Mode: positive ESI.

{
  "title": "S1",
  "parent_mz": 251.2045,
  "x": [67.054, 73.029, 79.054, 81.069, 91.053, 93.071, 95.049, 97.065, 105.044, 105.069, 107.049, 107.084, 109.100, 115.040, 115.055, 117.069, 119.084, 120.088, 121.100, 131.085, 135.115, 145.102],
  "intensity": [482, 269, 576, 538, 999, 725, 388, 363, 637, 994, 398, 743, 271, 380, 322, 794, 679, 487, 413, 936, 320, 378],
  "assignment": ["C5H7+", "", "C6H7+", "C6H9+", "C7H7+", "C7H9+", "C6H7O+", "C6H9O+", "", "C8H9+", "C7H7O+", "C8H11+", "", "", "C9H7+", "C9H9+", "C9H11+", "", "C9H13+", "C10H11+", "", ""]
}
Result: Best ion formula, uncertain: C16H27O2+. (p = 0.86). Observed at 9.2 min.

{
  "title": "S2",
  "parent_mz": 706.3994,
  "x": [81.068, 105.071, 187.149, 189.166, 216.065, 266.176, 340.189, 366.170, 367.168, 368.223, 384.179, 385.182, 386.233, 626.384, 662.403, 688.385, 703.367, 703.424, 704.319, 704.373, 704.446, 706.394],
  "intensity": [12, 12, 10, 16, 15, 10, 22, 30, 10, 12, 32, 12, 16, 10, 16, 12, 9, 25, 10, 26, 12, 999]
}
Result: Mass differences fit CO2 to 662.403. Candidate ion formulas, none certain: C39H57NNaO9+ (score 0.09, explains 76%). Observed at 9.2 min.

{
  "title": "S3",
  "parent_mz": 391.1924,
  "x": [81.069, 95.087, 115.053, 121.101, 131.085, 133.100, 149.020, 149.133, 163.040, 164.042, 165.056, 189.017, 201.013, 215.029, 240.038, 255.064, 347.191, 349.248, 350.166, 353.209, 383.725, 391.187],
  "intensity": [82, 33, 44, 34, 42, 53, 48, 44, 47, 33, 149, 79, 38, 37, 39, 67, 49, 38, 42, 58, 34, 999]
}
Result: The ion is C23H28NaO4+. Another ion of the same compound would help confirm this. Observed at 9.3 min.

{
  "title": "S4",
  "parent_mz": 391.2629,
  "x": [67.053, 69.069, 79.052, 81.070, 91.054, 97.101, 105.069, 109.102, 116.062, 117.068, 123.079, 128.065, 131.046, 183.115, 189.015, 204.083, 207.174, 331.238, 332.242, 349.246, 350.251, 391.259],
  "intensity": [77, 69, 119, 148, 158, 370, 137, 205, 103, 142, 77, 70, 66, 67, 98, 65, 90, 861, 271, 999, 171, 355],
  "assignment": ["C5H7+", "C5H9+", "", "C6H9+", "C7H7+", "C7H13+", "C8H9+", "", "C9H8+•", "", "C8H11O+", "", "C4H7N2O3+", "", "", "", "C14H23O+", "C20H31N2O2+", "", "C20H33N2O3+", "", "C22H35N2O4+ (precursor)"]
}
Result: Best ion formula, uncertain: C22H35N2O4+. (p = 0.69). Observed at 9.4 min.

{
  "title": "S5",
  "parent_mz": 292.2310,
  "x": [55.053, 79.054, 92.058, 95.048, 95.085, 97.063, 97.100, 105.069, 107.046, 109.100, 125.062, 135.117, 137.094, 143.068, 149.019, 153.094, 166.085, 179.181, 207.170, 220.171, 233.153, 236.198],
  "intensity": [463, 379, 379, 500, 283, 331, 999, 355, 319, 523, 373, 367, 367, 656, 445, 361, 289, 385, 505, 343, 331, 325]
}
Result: Best ion formula, uncertain: C18H30NO2+. Observed at 9.4 min.

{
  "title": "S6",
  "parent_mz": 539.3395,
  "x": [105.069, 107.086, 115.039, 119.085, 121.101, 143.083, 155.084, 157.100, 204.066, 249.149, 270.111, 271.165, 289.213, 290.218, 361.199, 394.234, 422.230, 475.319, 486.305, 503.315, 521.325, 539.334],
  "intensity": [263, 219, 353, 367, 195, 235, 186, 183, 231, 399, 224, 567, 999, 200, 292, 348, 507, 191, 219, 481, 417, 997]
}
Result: Mass differences fit H2O to 521.325, 2 H2O to 503.315, CH2O2 + H2O to 475.319. Small ions: 157.100 C12H13+, 121.101 C9H13+, 119.085 C9H11+, 115.039 C5H7O3+, 107.086 C8H11+. Observed at 9.4 min.

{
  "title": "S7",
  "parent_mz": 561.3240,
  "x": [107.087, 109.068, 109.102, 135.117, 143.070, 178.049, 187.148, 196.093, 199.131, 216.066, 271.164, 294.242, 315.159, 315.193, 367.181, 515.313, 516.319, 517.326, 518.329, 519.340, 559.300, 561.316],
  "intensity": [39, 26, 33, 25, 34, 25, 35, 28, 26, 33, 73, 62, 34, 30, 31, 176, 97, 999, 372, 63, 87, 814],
  "assignment": ["", "", "", "", "", "", "", "", "", "", "", "", "", "", "", "C32H44NaO4+", "", "C32H46NaO4+", "", "", "", "C33H46NaO6+ (precursor)"]
}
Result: Best ion formula, uncertain: C33H46NaO6+. This scan alone may not settle the call. (p = 0.71). Observed at 9.5 min.

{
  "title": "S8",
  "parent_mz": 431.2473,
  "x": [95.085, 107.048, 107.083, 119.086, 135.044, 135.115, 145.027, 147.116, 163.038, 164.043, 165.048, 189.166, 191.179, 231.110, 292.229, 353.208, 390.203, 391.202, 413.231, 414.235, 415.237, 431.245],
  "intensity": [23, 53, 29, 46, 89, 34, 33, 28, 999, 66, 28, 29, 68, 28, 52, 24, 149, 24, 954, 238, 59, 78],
  "assignment": ["", "C7H7O+", "", "C9H11+", "C8H7O2+", "", "", "", "C9H7O3+", "", "", "", "C14H23+", "", "", "", "C22H30O6+•", "", "C25H33O5+", "", "", "C25H35O6+ (precursor)"]
}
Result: [M+H]+ of C25H34O6; probably Stachybotrysin B, CC(=O)OC1CCC2(C)C(CCC(C)C23Cc2c(O)cc(CO)c(C=O)c2O3)C1(C)C or a near isomer. (p = 0.73). Observed at 9.5 min.
Structure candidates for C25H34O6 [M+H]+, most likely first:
- Stachybotrysin B, CC(=O)OC1CCC2(C)C(CCC(C)C23Cc2c(O)cc(CO)c(C=O)c2O3)C1(C)C, p=25%
- Myrothecisin C, CC(=O)OC1CC=C2C(CCC(C)C2(C)Cc2c(O)cc(CO)c(C=O)c2O)C1(C)C, p=6%
- Hongoquercin B, CC(=O)OC1CCC2(C)C3Cc4c(cc(C)c(C(=O)O)c4O)OC3(C)CCC2C1(C)C, p=4%
- CC(=O)OC1CCC2(C)C(CCC(C)C23Cc2c(cc(CO)c(C=O)c2O)O3)C1(C)C (in silico), p=3%
- none of these, p=62%

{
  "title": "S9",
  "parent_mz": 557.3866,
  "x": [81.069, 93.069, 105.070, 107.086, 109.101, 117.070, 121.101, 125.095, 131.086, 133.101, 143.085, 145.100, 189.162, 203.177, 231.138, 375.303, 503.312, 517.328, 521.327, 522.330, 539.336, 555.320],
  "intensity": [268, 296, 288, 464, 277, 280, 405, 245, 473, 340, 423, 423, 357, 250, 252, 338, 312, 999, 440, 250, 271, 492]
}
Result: Small ions: 143.085 C11H11+, 133.101 C10H13+, 131.086 C10H11+, 121.101 C9H13+, 117.070 C9H9+, 109.101 C8H13+, 107.086 C8H11+, 105.070 C8H9+, 93.069 C7H9+, 81.069 C6H9+. Observed at 9.5 min.

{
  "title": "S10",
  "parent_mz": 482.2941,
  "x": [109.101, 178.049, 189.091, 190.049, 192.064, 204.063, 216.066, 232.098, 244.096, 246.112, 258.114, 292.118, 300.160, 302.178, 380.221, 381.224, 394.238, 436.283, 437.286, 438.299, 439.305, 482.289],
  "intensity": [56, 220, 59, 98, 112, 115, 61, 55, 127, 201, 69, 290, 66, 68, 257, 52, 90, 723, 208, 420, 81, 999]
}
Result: Mass differences fit CO2 to 438.299, CH2O2 to 436.283. Small ions: 109.101 C8H13+. Observed at 9.5 min.

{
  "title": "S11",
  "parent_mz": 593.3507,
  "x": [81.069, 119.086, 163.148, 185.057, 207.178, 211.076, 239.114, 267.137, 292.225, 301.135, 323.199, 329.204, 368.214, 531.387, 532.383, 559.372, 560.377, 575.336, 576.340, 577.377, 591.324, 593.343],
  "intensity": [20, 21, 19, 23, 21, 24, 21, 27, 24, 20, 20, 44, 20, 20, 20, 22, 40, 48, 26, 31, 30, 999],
  "assignment": ["C6H9+", "C9H11+", "C12H19+", "C10H10NaO2+", "", "", "C9H19O7+", "C18H19O2+", "", "", "", "", "", "", "", "", "", "C34H48NaO6+", "C34H49NaO6+•", "", "", "C34H50NaO7+ (precursor)"]
}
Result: Best ion formula, uncertain: C34H50NaO7+. (p = 0.86). Observed at 9.5 min.

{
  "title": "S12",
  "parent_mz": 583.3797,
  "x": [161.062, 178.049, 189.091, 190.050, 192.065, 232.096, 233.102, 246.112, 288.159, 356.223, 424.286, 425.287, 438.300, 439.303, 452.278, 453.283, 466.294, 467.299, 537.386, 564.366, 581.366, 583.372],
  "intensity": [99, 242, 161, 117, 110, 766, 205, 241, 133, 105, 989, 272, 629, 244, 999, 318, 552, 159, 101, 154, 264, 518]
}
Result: Candidate ion formulas, none certain: C34H51N2O6+ (score 0.70, explains 83%). If C34H51N2O6+: fragments: 466.294 C29H40NO4+, 452.278 C28H38NO4+, 438.300 C28H40NO3+, 424.286 C27H38NO3+, 356.223 C22H30NO3+, 288.159 C17H22NO3+, 246.112 C14H16NO3+, 232.096 C13H14NO3+, 192.065 C10H10NO3+, 190.050 C10H8NO3+, 189.091 C12H13O2+, 178.049 C9H8NO3+. Observed at 9.5 min.

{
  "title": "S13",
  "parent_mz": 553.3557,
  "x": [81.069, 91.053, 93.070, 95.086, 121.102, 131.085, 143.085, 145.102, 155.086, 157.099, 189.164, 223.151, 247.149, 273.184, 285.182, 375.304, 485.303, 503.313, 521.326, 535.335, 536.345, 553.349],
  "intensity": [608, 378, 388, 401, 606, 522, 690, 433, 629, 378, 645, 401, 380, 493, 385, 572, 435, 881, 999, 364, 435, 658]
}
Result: Mass differences fit CH4O to 521.326. Small ions: 155.086 C12H11+, 143.085 C11H11+, 131.085 C10H11+, 121.102 C9H13+, 95.086 C7H11+, 93.070 C7H9+, 81.069 C6H9+. Observed at 9.6 min.

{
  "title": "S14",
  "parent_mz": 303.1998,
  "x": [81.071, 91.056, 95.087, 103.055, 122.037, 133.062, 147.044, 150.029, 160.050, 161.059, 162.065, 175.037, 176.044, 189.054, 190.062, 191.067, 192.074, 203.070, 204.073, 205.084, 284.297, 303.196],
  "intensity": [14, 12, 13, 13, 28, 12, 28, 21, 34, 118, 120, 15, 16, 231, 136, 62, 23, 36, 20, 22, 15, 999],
  "assignment": ["C6H9+", "", "", "C8H7+", "", "", "C9H7O2+", "", "", "C10H9O2+", "", "", "", "C11H9O3+", "C11H10O3+•", "", "", "C12H11O3+", "", "C12H13O3+", "", "C19H27O3+ (precursor)"]
}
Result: Best ion formula, uncertain: C19H27O3+. (p = 0.57). Observed at 9.7 min.

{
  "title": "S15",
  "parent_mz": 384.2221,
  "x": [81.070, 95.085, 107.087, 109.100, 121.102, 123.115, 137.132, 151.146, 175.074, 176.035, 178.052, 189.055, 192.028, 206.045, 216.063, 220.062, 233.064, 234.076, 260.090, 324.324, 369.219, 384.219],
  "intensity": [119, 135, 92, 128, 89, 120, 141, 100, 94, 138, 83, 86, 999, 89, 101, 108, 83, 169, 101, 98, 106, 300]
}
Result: Small ions: 137.132 C10H17+, 121.102 C9H13+, 109.100 C8H13+, 95.085 C7H11+, 81.070 C6H9+. Observed at 9.7 min.

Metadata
Organism or sample type: Stachybotrys
MS platform: Xevo G2 Q-Tof
Dataset: Stachybotrys at
